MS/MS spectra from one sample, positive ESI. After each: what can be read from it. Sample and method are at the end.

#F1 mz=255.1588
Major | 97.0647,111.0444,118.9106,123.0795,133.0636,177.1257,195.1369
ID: Tentative composition C14H23O4+. The spectrum may be mixed. Eluted at 1651 s. CE 30.
Annotated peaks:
195.1369 = C12H19O2+ loss of C2H4O2
133.0636 = C9H9O+
123.0795 = C8H11O+
111.0444 = C6H7O2+
97.0647 = C6H9O+

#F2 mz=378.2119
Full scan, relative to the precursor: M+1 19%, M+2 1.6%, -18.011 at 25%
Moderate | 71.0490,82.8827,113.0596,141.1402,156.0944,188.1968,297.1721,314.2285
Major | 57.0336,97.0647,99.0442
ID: Ion C17H32NO8+, likely [M+NH4]+ of C17H28O8; structure open. This scan alone may not settle the call. Eluted at 1651 s. CE 30.
Annotated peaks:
113.0596 = C6H9O2+
99.0442 = C5H7O2+
97.0647 = C6H9O+
71.0490 = C4H7O+
57.0336 = C3H5O+
Ranked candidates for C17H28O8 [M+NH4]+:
C(OCC(COCC1CO1)(COCC1CO1)COCC1CO1)C1CO1, p=0.34
CCC(=O)OCC(COC(=O)CC)(COC(=O)CC)COC(=O)CC, p=0.05
other, p=0.61

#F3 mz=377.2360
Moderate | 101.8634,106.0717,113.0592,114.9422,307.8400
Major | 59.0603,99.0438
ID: Tentative composition C18H34NO7+. What was isolated is the M+1 isotope of that ion. The spectrum may be mixed. Eluted at 1650 s. CE 30.

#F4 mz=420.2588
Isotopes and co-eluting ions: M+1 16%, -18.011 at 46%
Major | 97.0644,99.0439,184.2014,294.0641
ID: Tentative composition C20H38NO8+. Eluted at 1652 s. CE 30.
Annotated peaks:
99.0439 = C5H7O2+
97.0644 = C6H9O+

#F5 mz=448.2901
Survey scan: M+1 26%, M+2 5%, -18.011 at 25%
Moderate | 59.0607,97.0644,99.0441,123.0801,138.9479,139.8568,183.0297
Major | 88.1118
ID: Tentative composition C22H42NO8+. Eluted at 1651 s. CE 30.
Annotated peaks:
123.0801 = C8H11O+
99.0441 = C5H7O2+
97.0644 = C6H9O+
88.1118 = C5H14N+

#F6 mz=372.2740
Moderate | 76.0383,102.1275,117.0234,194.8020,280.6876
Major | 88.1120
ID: Tentative composition C20H38NO5+. The spectrum may be mixed. Eluted at 1651 s. CE 30.
Annotated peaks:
102.1275 = C6H16N+
88.1120 = C5H14N+
76.0383 = C2H6NO2+

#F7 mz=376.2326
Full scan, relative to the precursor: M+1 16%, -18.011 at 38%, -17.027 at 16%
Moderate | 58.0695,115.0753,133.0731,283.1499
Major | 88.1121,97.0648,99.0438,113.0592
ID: Tentative composition C18H34NO7+. Eluted at 1651 s. CE 30.
Annotated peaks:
115.0753 = C6H11O2+
113.0592 = C6H9O2+
99.0438 = C5H7O2+
97.0648 = C6H9O+
88.1121 = C5H14N+

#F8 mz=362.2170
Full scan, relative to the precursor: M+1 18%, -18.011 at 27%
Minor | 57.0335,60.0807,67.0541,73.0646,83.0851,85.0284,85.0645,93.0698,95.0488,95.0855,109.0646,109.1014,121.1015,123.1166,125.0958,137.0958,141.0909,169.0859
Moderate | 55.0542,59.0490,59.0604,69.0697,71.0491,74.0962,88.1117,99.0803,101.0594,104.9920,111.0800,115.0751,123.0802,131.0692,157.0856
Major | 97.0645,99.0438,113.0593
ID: Tentative composition C17H32NO7+. Eluted at 1650 s. CE 30.
Annotated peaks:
169.0859 = C9H13O3+
157.0856 = C8H13O3+
141.0909 = C8H13O2+
137.0958 = C9H13O+
131.0692 = C6H11O3+
125.0958 = C8H13O+
123.1166 = C9H15+
123.0802 = C8H11O+
121.1015 = C9H13+
115.0751 = C6H11O2+
113.0593 = C6H9O2+
111.0800 = C7H11O+
109.1014 = C8H13+
109.0646 = C7H9O+
101.0594 = C5H9O2+
99.0803 = C6H11O+
99.0438 = C5H7O2+
97.0645 = C6H9O+
95.0855 = C7H11+
95.0488 = C6H7O+
93.0698 = C7H9+
85.0645 = C5H9O+
85.0284 = C4H5O2+
83.0851 = C6H11+
73.0646 = C4H9O+
71.0491 = C4H7O+
69.0697 = C5H9+
67.0541 = C5H7+
59.0490 = C3H7O+
57.0335 = C3H5O+
55.0542 = C4H7+

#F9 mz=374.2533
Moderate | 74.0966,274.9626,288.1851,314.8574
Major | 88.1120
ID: Tentative composition C19H36NO6+. This scan alone may not settle the call. The spectrum may be mixed. Eluted at 1651 s. CE 30.
Annotated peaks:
88.1120 = C5H14N+
74.0966 = C4H12N+

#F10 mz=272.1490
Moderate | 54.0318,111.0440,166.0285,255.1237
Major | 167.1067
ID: Ion C13H22NO5+, likely [M+NH4]+ of C13H18O5; structure open. The spectrum may be mixed. Eluted at 1651 s. CE 30.
Annotated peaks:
167.1067 = C10H15O2+
111.0440 = C6H7O2+

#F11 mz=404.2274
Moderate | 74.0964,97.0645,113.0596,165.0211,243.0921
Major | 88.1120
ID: Tentative composition C19H34NO8+. The spectrum may be mixed. Eluted at 1651 s. CE 30.
Annotated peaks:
113.0596 = C6H9O2+
97.0645 = C6H9O+
88.1120 = C5H14N+
74.0964 = C4H12N+

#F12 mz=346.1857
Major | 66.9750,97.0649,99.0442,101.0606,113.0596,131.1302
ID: Tentative composition C16H28NO7+. This scan alone may not settle the call. The spectrum may be mixed. Eluted at 1650 s. CE 30.
Annotated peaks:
113.0596 = C6H9O2+
99.0442 = C5H7O2+
97.0649 = C6H9O+

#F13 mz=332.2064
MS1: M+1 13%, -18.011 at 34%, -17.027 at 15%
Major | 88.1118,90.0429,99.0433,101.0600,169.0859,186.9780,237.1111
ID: Tentative composition C16H30NO6+. This scan alone may not settle the call. Eluted at 1652 s. CE 30.
Annotated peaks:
237.1111 = C13H17O4+ loss of C3H13NO2
169.0859 = C9H13O3+
101.0600 = C5H9O2+
99.0433 = C5H7O2+
88.1118 = C5H14N+

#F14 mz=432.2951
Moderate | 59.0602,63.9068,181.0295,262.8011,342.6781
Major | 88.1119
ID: Tentative composition C22H42NO7+. This scan alone may not settle the call. The spectrum may be mixed. Eluted at 1651 s. CE 30.

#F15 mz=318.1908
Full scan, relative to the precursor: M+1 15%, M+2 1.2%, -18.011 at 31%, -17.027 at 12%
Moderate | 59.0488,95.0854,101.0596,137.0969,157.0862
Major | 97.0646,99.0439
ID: Ion C15H28NO6+, likely [M+NH4]+ of C15H24O6; structure open. Eluted at 1651 s. CE 30.
Annotated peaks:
157.0862 = C8H13O3+
101.0596 = C5H9O2+
99.0439 = C5H7O2+
97.0646 = C6H9O+
95.0854 = C7H11+
59.0488 = C3H7O+

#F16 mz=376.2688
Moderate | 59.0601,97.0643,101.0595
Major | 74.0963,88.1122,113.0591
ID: Tentative composition C19H38NO6+. This scan alone may not settle the call. The spectrum may be mixed. Eluted at 1650 s. CE 30.
Annotated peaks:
113.0591 = C6H9O2+
101.0595 = C5H9O2+
97.0643 = C6H9O+
88.1122 = C5H14N+
74.0963 = C4H12N+

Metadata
Source: Caenorhabditis elegans
MS platform: Thermo Orbitrap ID-X Tribrid
Sample metadata: genotype: wild type; medium: NGM plates with OP50, 51 mM NaCl; method: positive mode lipidomics, C18; time: day 1 adult; material: whole worms (day 1 adults); sample source: C.Elegans tissue
Title: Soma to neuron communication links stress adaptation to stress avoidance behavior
